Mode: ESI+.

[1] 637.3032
mz:337.023 int:7 C11H15O8P2+, mz:393.085 int:17 C15H23O8P2+, mz:469.117 int:4 C21H27O8P2+ (C12H24 lost), mz:525.179 int:38 C25H35O8P2+ (C8H16 lost), mz:581.241 int:100 C29H43O8P2+ (C4H8 lost), mz:637.305 int:13 C33H51O8P2+ (precursor)
What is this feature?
Tentative composition C33H51O8P2+. Another ion of the same compound would help confirm this. Confidence 0.66. RT 8.1 min.

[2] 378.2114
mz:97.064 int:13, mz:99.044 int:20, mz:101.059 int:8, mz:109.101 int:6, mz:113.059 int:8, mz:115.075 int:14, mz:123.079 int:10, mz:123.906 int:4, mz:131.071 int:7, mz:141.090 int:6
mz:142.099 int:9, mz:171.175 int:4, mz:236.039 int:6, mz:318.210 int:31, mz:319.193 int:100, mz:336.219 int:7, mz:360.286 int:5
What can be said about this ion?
Fragments with one fitting formula: 141.090 C8H13O2+, 131.071 C6H11O3+, 115.075 C6H11O2+, 113.059 C6H9O2+, 109.101 C8H13+. No formula scored well. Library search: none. RT 8.5 min.

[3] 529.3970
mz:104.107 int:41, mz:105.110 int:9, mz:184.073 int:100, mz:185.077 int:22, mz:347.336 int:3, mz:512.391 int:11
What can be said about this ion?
Fragments with one fitting formula: 104.107 C5H14NO+. Ranked ion formulas (unconfirmed): C25H58N2O7P+ (score 0.10, explains 70%). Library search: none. RT 7.9 min.

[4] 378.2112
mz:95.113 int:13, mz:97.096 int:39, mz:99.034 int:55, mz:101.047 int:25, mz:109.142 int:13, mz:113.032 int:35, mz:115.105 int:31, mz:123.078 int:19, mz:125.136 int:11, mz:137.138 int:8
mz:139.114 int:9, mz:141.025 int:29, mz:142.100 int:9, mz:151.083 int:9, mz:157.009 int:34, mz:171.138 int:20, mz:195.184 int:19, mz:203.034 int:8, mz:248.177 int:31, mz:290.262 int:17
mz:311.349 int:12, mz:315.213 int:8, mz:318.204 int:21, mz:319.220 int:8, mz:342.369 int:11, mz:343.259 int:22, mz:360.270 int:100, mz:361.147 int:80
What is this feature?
Tentative composition C17H32NO8+. A better scan would help confirm this. RT 8.2 min.

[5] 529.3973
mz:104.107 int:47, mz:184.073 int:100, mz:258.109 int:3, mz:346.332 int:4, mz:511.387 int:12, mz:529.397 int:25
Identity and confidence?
Precursor loses H2O to 511.387. Ranked ion formulas (unconfirmed): C32H53N2O4+ (score 0.77, explains 89%); C25H58N2O7P+ (score 0.21, explains 100%). The first would be C32H52N2O4 as [M+H]+. If C32H53N2O4+: main product ions: 511.387 C32H51N2O3+, 104.107 C5H14NO+. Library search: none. RT 7.9 min.

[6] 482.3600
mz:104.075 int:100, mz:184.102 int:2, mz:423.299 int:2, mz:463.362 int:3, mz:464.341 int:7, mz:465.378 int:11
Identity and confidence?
Tentative composition C24H53NO6P+. A better scan would help confirm this. Confidence 0.83. RT 8.3 min.

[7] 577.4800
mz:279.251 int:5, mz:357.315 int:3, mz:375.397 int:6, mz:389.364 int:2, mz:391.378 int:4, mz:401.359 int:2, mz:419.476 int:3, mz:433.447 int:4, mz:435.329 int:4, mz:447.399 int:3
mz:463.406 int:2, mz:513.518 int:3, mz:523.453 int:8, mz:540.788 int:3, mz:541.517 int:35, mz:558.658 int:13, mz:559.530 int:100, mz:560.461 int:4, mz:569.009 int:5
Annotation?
Composition C36H65O5+; not identified further. A better scan would help confirm this. Much of the strong signal is not assigned to this ion. RT 8.5 min.

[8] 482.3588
mz:104.107 int:100 C5H14NO+, mz:125.000 int:4, mz:184.073 int:21 C5H15NO4P+, mz:482.359 int:57 C24H53NO6P+ (precursor)
What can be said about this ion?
Probably LPC O-16:0, C24H52NO6P, as [M+H]+. Confidence 0.84. RT 8.4 min.

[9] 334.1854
mz:97.064 int:100 C6H9O+, mz:99.044 int:79 C5H7O2+, mz:101.059 int:57 C5H9O2+, mz:109.064 int:34 C7H9O+, mz:109.100 int:26 C8H13+, mz:111.080 int:24 C7H11O+, mz:113.060 int:65 C6H9O2+, mz:115.075 int:57 C6H11O2+, mz:123.080 int:43 C8H11O+, mz:125.061 int:26
mz:131.070 int:45 C6H11O3+, mz:169.086 int:59 C9H13O3+ (C6H15NO4 lost), mz:215.128 int:88 C11H19O4+ (C4H9NO3 lost), mz:275.124 int:20, mz:292.103 int:19, mz:316.228 int:21
Which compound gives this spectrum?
Tentative composition C15H28NO7+. This spectrum alone may not be enough to confirm it. Confidence 0.77. RT 8.2 min.

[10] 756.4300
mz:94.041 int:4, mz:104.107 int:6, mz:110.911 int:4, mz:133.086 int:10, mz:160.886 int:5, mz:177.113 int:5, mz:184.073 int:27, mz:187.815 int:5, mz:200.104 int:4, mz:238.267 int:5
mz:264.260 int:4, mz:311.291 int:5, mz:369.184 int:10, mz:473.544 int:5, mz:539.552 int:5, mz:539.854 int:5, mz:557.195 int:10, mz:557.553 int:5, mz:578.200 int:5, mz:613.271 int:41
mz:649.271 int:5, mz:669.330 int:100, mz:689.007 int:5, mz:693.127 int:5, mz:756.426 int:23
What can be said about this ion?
Fragments with one fitting formula: 133.086 C6H13O3+, 104.107 C5H14NO+. No formula scored well. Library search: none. RT 8.3 min.

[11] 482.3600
mz:104.107 int:100 C5H14NO+, mz:125.000 int:5 C2H6O4P+, mz:184.073 int:24 C5H15NO4P+, mz:482.359 int:68 C24H53NO6P+ (precursor)
Best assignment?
Probably LPC O-16:0, C24H52NO6P, as [M+H]+. Confidence 0.84. RT 8.2 min.

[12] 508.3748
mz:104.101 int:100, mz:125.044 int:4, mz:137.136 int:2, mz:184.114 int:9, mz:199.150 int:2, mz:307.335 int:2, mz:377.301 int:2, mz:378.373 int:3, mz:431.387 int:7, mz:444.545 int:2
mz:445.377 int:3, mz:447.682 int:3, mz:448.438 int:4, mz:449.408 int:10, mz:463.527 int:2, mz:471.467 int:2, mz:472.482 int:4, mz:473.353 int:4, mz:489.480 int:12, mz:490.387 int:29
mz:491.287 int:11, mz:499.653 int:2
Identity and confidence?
Tentative composition C26H55NO6P+. RT 8.5 min.

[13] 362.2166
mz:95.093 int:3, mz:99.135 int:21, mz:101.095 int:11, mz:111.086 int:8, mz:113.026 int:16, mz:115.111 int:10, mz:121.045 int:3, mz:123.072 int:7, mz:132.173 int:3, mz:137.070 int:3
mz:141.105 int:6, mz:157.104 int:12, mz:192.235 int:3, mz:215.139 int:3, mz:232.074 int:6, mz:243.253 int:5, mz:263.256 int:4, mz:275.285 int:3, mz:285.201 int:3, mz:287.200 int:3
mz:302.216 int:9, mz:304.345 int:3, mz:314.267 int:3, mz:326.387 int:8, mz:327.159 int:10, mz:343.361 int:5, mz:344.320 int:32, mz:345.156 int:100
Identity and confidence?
Tentative composition C17H32NO7+. A better scan would help confirm this. RT 8.2 min.

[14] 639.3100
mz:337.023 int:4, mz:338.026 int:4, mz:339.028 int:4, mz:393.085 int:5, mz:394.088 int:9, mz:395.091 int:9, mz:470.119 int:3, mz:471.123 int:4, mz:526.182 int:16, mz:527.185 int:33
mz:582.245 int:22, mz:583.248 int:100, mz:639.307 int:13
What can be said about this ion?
Precursor loses C4H8 to 583.248. Ranked ion formulas (unconfirmed): C31H47N2O12+ (score 0.18, explains 69%). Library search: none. RT 8.1 min.

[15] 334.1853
mz:95.085 int:21 C7H11+, mz:97.064 int:100 C6H9O+, mz:99.043 int:61 C5H7O2+, mz:101.059 int:61 C5H9O2+, mz:109.064 int:26 C7H9O+, mz:109.101 int:18 C8H13+, mz:111.024 int:15, mz:111.081 int:23 C7H11O+, mz:113.059 int:55 C6H9O2+, mz:115.075 int:42 C6H11O2+
mz:121.101 int:19 C9H13+, mz:123.080 int:38 C8H11O+, mz:125.168 int:12, mz:130.134 int:14, mz:131.070 int:44 C6H11O3+, mz:152.141 int:14, mz:169.086 int:36 C9H13O3+ (C6H15NO4 lost), mz:215.127 int:80 C11H19O4+ (C4H9NO3 lost), mz:241.273 int:22, mz:275.213 int:12
mz:315.931 int:14, mz:316.185 int:21, mz:328.129 int:16
What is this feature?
Tentative composition C15H28NO7+. This spectrum alone may not be enough to confirm it. Confidence 0.78. RT 8.4 min.

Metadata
Organism: Homo sapiens
Acquired on: LTQ Velos ETD
Study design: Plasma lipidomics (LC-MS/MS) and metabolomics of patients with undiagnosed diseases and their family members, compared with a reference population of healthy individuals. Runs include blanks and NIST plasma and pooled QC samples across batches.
Method: LC-MS/MS lipidomics, positive mode
Material: blood plasma
Title: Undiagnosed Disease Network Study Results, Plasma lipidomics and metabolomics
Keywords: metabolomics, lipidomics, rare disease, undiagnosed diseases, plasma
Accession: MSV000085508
